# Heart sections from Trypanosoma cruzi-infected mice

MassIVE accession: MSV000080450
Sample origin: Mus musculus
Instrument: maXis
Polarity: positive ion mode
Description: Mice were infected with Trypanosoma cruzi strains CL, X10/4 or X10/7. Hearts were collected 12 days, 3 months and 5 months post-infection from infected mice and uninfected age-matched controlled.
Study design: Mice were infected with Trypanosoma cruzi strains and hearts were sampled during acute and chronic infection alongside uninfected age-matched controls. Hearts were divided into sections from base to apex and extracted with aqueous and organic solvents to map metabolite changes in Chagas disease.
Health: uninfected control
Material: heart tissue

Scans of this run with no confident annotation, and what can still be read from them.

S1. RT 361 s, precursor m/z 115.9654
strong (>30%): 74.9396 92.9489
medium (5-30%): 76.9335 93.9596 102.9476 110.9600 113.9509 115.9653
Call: Reads as inorganic or metal-containing ion.

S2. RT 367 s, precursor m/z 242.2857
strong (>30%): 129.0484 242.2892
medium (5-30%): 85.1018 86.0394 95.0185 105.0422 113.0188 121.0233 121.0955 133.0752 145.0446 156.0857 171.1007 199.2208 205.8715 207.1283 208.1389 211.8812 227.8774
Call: Tentative composition C16H36N+. This scan alone may not settle the call. Much of the strong signal is not assigned to this ion.

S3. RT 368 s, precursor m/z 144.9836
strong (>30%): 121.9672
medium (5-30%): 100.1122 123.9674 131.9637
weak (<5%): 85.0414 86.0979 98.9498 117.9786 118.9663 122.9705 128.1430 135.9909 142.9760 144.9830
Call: Tentative composition C5H2N2NaS+. This scan alone may not settle the call. Much of the strong signal is not assigned to this ion.

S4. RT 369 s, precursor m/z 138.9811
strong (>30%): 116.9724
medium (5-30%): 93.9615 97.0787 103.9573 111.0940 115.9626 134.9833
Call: Reads as inorganic or metal-containing ion.

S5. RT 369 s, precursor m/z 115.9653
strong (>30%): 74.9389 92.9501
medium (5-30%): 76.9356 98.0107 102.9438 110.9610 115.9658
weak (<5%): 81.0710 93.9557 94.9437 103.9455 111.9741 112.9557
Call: Reads as inorganic or metal-containing ion.

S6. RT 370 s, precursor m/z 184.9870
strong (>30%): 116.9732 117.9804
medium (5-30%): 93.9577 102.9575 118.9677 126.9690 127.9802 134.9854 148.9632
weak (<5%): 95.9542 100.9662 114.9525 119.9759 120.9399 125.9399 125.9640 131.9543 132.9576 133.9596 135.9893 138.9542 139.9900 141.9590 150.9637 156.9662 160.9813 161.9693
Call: Reads as inorganic or metal-containing ion.

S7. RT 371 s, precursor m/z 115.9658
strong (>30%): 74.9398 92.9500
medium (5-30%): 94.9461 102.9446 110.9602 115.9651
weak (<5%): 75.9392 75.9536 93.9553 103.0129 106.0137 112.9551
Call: Reads as inorganic or metal-containing ion.

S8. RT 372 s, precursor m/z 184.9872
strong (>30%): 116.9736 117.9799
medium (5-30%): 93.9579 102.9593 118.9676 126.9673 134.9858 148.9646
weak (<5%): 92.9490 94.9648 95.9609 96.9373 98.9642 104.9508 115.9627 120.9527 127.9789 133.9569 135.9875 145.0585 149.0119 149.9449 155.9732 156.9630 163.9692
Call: Reads as inorganic or metal-containing ion.
